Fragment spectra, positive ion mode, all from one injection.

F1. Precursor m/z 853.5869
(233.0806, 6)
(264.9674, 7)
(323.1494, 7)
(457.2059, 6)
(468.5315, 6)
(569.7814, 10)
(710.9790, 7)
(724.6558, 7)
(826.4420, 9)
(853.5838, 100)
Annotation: Composition C42H86NaO15+; not identified further. This ion alone may not settle the call. RT 5.9 min.

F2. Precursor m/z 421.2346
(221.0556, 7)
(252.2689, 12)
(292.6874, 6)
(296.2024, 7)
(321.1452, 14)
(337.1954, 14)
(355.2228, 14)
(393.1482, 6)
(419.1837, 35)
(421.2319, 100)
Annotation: Composition C18H39NaO7P+; not identified further. A better scan would help confirm this. RT 6.0 min.

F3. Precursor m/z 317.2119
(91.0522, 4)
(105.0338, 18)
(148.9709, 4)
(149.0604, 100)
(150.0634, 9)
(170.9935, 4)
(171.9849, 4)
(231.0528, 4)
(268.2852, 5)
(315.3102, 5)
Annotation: Best ion formula, uncertain: C20H29O3+. A better scan would help confirm this. RT 5.9 min.
Ranked candidates for C20H28O3 [M+H]+: COC(=O)C1=C(CCC=C(C)CCC=C(C)C)OC2C=CCC12 (6%); CC(C)c1cc(C=O)c(C2(C)CCCC(C)(C)C2C=O)cc1O (6%); none of these (88%)
Assigned peaks: 105.0338: C7H5O+; 149.0604: C9H9O2+

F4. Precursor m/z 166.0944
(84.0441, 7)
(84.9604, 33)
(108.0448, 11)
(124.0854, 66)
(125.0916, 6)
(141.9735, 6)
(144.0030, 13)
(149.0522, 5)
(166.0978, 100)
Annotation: Low-mass fragments fit 84.0441 C4H6NO+. Formula: undetermined. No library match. RT 5.7 min.

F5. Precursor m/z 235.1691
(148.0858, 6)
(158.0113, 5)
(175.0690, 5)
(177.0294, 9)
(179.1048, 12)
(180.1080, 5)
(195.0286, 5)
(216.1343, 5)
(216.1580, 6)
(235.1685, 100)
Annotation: Best ion formula, uncertain: C15H23O2+. A better scan would help confirm this. RT 5.7 min.

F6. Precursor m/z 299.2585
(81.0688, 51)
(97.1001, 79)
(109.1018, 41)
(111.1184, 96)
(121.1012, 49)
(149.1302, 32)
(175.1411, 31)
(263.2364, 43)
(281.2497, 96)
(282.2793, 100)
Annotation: Composition C18H35O3+; not identified further. Much of the strong signal is not assigned to this ion. RT 5.9 min.

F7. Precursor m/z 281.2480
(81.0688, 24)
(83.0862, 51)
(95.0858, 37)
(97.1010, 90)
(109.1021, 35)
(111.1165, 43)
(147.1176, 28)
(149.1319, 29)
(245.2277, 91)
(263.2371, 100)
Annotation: Likely formula C18H32O2 ([M+H]+, ion C18H33O2+). RT 5.9 min.
Assigned peaks: 83.0862: C6H11+; 95.0858: C7H11+; 97.1010: C7H13+; 109.1021: C8H13+; 111.1165: C8H15+; 147.1176: C11H15+; 149.1319: C11H17+; 245.2277: C18H29+; 263.2371: C18H31O+

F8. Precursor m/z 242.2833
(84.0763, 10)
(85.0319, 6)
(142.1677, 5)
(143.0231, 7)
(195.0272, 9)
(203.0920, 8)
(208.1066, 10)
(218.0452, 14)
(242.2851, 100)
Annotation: Best ion formula, uncertain: C16H36N+. A better scan would help confirm this. RT 5.9 min.

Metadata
Organism: Homo sapiens
Instrument: impact
Preparation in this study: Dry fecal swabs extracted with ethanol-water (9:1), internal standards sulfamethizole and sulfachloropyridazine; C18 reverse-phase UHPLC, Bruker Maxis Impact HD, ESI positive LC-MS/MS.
Run details: time: day 18; extract: ethanol-water (9:1); material: feces; clinical group: healthy; method: C18 reverse phase, ESI positive, Maxis Impact HD
Project: Malawi Legume Study
Tags: Stool, metabolomics
